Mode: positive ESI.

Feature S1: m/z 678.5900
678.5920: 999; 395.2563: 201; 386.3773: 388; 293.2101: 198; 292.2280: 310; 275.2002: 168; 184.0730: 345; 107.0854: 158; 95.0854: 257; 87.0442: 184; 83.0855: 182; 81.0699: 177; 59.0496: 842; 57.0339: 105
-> By mass alone: 107.0854 C8H11+, 95.0854 C7H11+, 87.0442 C4H7O2+, 83.0855 C6H11+, 81.0699 C6H9+, 59.0496 C3H7O+, 57.0339 C3H5O+. Elutes at 436 s.

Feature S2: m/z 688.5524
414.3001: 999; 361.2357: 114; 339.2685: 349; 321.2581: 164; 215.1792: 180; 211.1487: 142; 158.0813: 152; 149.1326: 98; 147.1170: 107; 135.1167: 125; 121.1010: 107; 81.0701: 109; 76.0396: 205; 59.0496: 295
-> Candidate ion formulas, none certain: C42H74NO6+ (100% of fragment height). By mass alone: 149.1326 C11H17+, 147.1170 C11H15+, 81.0701 C6H9+, 76.0396 C2H6NO2+, 59.0496 C3H7O+. Elutes at 437 s.

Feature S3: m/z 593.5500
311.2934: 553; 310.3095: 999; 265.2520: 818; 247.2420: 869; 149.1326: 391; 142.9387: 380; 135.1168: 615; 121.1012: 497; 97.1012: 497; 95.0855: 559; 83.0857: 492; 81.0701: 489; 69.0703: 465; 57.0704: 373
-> Ion formula C38H73O4+; adduct and structure open. Likely class: Fatty Acyls. A better scan would help confirm this. Estimated probability 0.96. Elutes at 437 s.
Assigned peaks: 57.0704 = C4H9+; 69.0703 = C5H9+; 81.0701 = C6H9+; 83.0857 = C6H11+; 95.0855 = C7H11+; 97.1012 = C7H13+; 149.1326 = C11H17+; 247.2420 = C18H31+; 265.2520 = C18H33O+; 311.2934 = C20H39O2+

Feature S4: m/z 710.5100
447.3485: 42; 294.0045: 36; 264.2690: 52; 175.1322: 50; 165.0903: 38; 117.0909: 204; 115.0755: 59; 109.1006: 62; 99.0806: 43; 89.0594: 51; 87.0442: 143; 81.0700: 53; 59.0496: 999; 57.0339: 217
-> By mass alone: 89.0594 C4H9O2+, 87.0442 C4H7O2+, 81.0700 C6H9+, 59.0496 C3H7O+, 57.0339 C3H5O+. Elutes at 437 s.

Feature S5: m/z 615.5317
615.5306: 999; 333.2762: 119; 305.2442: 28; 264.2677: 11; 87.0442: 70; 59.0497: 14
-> Likely formula C38H72O4 ([M+Na]+, ion C38H72NaO4+). Likely class: Fatty Acyls. Estimated probability 0.98. Elutes at 442 s.
Structure candidates for C38H72O4 [M+Na]+, most likely first: 14-[(Z)-octadec-9-enoyl]oxyicosanoic acid, CCCCCCCCC=CCCCCCCCC(=O)OC(CCCCCC)CCCCCCCCCCCCC(=O)O: 0.07; 9-[(Z)-octadec-9-enoyl]oxyicosanoic acid, CCCCCCCCC=CCCCCCCCC(=O)OC(CCCCCCCCCCC)CCCCCCCC(=O)O: 0.06; 12-[(Z)-octadec-9-enoyl]oxyicosanoic acid, CCCCCCCCC=CCCCCCCCC(=O)OC(CCCCCCCC)CCCCCCCCCCC(=O)O: 0.05; 7-[(Z)-octadec-9-enoyl]oxyicosanoic acid, CCCCCCCCC=CCCCCCCCC(=O)OC(CCCCCCCCCCCCC)CCCCCC(=O)O: 0.05; 5-[(Z)-octadec-9-enoyl]oxyicosanoic acid, CCCCCCCCC=CCCCCCCCC(=O)OC(CCCCCCCCCCCCCCC)CCCC(=O)O: 0.04; other: 0.73
Assigned peaks: 59.0497 = C3H7O+; 87.0442 = C4H7O2+; 305.2442 = C18H34NaO2+; 615.5306 = C38H72NaO4+ precursor

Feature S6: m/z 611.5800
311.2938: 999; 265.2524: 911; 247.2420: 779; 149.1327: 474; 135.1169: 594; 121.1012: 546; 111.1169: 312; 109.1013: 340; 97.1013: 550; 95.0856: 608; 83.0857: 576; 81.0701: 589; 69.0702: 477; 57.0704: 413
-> By mass alone: 149.1327 C11H17+, 111.1169 C8H15+, 109.1013 C8H13+, 97.1013 C7H13+, 95.0856 C7H11+, 83.0857 C6H11+, 81.0701 C6H9+, 69.0702 C5H9+, 57.0704 C4H9+. Elutes at 446 s.

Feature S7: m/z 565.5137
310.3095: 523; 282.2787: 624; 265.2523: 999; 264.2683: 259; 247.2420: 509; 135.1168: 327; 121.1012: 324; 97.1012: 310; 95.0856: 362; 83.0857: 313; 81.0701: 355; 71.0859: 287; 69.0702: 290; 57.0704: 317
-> Tentative composition C36H69O4+. A better scan would help confirm this. Estimated probability 0.87. Elutes at 449 s.
Assigned peaks: 57.0704 = C4H9+; 69.0702 = C5H9+; 71.0859 = C5H11+; 81.0701 = C6H9+; 83.0857 = C6H11+; 95.0856 = C7H11+; 97.1012 = C7H13+; 247.2420 = C18H31+; 265.2523 = C18H33O+

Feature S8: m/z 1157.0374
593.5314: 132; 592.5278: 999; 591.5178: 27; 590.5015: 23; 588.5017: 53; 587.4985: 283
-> Tentative composition C68H138N3O10+. Another ion of the same compound would help confirm this. Much of the strong signal is not assigned to this ion. Elutes at 449 s.

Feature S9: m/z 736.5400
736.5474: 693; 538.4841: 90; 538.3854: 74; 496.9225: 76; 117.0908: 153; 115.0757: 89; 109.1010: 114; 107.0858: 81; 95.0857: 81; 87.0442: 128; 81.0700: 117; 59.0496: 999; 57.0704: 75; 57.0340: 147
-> Candidate ion formulas, none certain: C39H80NO7P2+ (92% of fragment height); C42H74NO9+ (84% of fragment height). By mass alone: 109.1010 C8H13+, 107.0858 C8H11+, 95.0857 C7H11+, 87.0442 C4H7O2+, 81.0700 C6H9+, 59.0496 C3H7O+, 57.0704 C4H9+, 57.0340 C3H5O+. Elutes at 450 s.

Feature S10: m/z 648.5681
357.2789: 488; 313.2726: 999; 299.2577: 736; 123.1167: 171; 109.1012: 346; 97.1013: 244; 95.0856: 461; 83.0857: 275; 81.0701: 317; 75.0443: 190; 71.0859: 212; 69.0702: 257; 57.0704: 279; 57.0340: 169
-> By mass alone: 123.1167 C9H15+, 109.1012 C8H13+, 97.1013 C7H13+, 95.0856 C7H11+, 83.0857 C6H11+, 81.0701 C6H9+, 75.0443 C3H7O2+, 71.0859 C5H11+, 69.0702 C5H9+, 57.0704 C4H9+, 57.0340 C3H5O+. Elutes at 455 s.

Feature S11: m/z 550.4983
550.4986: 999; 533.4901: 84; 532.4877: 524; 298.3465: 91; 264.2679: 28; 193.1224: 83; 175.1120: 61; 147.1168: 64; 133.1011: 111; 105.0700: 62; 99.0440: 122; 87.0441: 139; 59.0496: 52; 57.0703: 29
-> Candidate ion formulas, none certain: C31H69NO4P+ (100% of fragment height). If C31H69NO4P+: main product ions: 532.4877 C31H67NO3P+, 298.3465 C20H44N+, 264.2679 C18H34N+, 147.1168 C11H15+, 105.0700 C8H9+, 59.0496 C3H7O+, 57.0703 C4H9+. Losses from the precursor: H2O to 532.4877. Elutes at 455 s.

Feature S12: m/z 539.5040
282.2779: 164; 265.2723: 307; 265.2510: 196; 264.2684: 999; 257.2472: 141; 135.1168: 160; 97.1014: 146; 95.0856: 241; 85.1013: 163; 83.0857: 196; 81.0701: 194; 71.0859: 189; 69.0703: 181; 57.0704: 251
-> Ion formula C34H67O4+; adduct and structure open. Estimated probability 0.98. Elutes at 457 s.
Assigned peaks: 57.0704 = C4H9+; 69.0703 = C5H9+; 71.0859 = C5H11+; 81.0701 = C6H9+; 83.0857 = C6H11+; 85.1013 = C6H13+; 95.0856 = C7H11+; 97.1014 = C7H13+; 257.2472 = C16H33O2+; 265.2510 = C18H33O+

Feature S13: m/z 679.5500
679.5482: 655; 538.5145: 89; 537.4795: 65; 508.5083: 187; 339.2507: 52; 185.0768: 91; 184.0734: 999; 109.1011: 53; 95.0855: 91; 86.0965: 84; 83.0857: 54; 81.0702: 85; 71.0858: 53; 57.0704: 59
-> By mass alone: 109.1011 C8H13+, 95.0855 C7H11+, 86.0965 C5H12N+, 83.0857 C6H11+, 81.0702 C6H9+, 71.0858 C5H11+, 57.0704 C4H9+. Elutes at 461 s.

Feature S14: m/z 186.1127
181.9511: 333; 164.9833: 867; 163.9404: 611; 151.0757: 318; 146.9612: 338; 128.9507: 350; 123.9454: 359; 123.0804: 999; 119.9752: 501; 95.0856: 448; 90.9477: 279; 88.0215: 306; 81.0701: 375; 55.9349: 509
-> Tentative composition C9H16NO3+. Much of the strong signal is not assigned to this ion. Elutes at 490 s.

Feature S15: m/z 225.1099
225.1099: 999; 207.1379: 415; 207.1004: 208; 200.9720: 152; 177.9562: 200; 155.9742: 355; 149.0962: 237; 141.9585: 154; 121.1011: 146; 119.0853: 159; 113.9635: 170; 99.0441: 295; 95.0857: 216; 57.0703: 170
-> Losses from the precursor: H2O to 207.1004. By mass alone: 95.0857 C7H11+, 57.0703 C4H9+. Elutes at 501 s.

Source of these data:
Sample origin: Homo sapiens
Mass spectrometer: Q Exactive
Preparation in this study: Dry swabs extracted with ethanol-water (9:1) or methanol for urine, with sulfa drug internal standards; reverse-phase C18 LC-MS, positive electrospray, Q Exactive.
This injection: method: C18 positive ESI, Q Exactive; extract: ethanol-water (9:1); material: feces; clinical group: healthy
Project: Amerindians UrbanizationGradient
Keywords: feces, urine, skin, urban
MassIVE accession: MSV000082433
